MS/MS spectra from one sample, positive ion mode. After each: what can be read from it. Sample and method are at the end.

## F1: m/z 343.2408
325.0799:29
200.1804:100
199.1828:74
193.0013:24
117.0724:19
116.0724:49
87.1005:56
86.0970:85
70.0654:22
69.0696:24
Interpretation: Composition C17H32N3O4+; not identified further. The selected precursor is its M+1 isotope peak. RT 7.0 min.

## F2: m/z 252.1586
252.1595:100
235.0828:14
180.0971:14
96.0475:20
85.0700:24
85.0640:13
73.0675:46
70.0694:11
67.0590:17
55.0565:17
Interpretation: Ion formula probably C14H22NO3+. RT 7.1 min.

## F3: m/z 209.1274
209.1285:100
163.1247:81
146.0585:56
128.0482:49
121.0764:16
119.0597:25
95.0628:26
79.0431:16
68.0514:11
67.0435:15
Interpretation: Ion formula probably C11H17N2O2+. The call may need more than this one scan. RT 7.0 min.

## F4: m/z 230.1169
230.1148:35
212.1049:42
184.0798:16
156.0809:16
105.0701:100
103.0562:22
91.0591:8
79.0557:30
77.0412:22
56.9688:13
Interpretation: Ion C14H16NO2+, likely [M+H]+ of C14H15NO2; structure open. RT 7.0 min.

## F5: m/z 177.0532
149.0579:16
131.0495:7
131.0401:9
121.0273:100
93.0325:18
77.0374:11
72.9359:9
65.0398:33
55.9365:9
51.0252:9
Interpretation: Ion formula probably C10H9O3+. The call may need more than this one scan. RT 7.0 min.

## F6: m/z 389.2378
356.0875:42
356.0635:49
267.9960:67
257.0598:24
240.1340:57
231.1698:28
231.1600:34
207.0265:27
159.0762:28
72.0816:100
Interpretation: Ion formula probably C17H33N4O6+. Estimated probability 0.51. RT 6.9 min.
Peak formulas, by exact mass: 240.1340: C11H18N3O3+; 231.1698: C11H23N2O3+; 231.1600: C12H23O4+; 159.0762: C6H11N2O3+; 72.0816: C4H10N+

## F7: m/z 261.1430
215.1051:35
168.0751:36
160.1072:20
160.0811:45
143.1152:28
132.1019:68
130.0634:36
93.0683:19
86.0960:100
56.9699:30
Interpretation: Ion C11H21N2O5+, likely [M+H]+ of C11H20N2O5; structure open. Class: Carboxylic acids and derivatives. A better scan would help confirm this. Estimated probability 0.77. RT 7.0 min.
Peak formulas, by exact mass: 132.1019: C6H14NO2+; 86.0960: C5H12N+

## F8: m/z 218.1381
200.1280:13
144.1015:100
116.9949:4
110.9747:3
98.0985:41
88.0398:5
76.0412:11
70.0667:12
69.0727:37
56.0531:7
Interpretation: Composition C10H20NO4+; not identified further. Class: Carboxylic acids and derivatives. A better scan would help confirm this. Estimated probability 0.98. RT 7.0 min.
Peak formulas, by exact mass: 200.1280: C10H18NO3+; 144.1015: C7H14NO2+; 88.0398: C3H6NO2+

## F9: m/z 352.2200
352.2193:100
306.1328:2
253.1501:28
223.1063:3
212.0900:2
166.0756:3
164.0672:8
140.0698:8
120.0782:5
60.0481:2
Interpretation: Composition C16H31N3NaO4+; not identified further. Another ion of the same compound would help confirm this. RT 7.0 min.

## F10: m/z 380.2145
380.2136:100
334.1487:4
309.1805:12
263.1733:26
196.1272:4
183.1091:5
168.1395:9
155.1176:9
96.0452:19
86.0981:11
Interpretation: Small ions: 168.1395 C10H18NO+, 96.0452 C5H6NO+. No formula scored well. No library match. RT 7.0 min.

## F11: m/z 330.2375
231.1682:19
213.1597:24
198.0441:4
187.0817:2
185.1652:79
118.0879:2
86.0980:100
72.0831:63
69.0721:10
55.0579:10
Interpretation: Composition C16H32N3O4+; not identified further. A better scan would help confirm this. Much of the strong signal is not assigned to this ion. RT 6.9 min.

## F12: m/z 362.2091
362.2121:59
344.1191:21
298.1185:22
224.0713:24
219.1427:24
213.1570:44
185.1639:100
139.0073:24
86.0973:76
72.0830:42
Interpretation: Ion formula probably C16H32N3O4S+. Estimated probability 0.57. RT 6.9 min.
Peak formulas, by exact mass: 362.2121: C16H32N3O4S+ (precursor); 224.0713: C6H14N3O4S+; 219.1427: C11H23O2S+; 185.1639: C10H21N2O+; 86.0973: C5H12N+
Structure candidates for C16H31N3O4S [M+H]+, most likely first: 0.13 Val-Ile-Met, CCC(C)C(NC(=O)C(N)C(C)C)C(=O)NC(CCSC)C(=O)O; 0.11 Val-Leu-Met, CSCCC(NC(=O)C(CC(C)C)NC(=O)C(N)C(C)C)C(=O)O; 0.07 Leu-Val-Met, CSCCC(NC(=O)C(NC(=O)C(N)CC(C)C)C(C)C)C(=O)O; 0.06 Ile-Val-Met, CCC(C)C(N)C(=O)NC(C(=O)NC(CCSC)C(=O)O)C(C)C; 0.63 other

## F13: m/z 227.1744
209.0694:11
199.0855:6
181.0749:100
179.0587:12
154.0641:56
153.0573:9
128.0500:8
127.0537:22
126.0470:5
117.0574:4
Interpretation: No formula scored well. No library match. RT 7.0 min.

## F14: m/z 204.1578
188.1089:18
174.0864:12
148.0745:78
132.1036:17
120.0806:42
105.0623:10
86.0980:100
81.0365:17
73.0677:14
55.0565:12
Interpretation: Composition C10H22NO3+; not identified further. A better scan would help confirm this. Much of the strong signal is not assigned to this ion. RT 7.0 min.

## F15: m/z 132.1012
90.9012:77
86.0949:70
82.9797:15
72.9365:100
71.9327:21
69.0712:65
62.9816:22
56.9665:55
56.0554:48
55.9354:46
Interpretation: Composition C6H14NO2+; not identified further. Much of the strong signal is not assigned to this ion. RT 7.0 min.

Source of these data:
Source given for the study: vinegar
Acquired on: Agilent 5977B,  TripleTOF5600
Material: commercial vinegar
Project: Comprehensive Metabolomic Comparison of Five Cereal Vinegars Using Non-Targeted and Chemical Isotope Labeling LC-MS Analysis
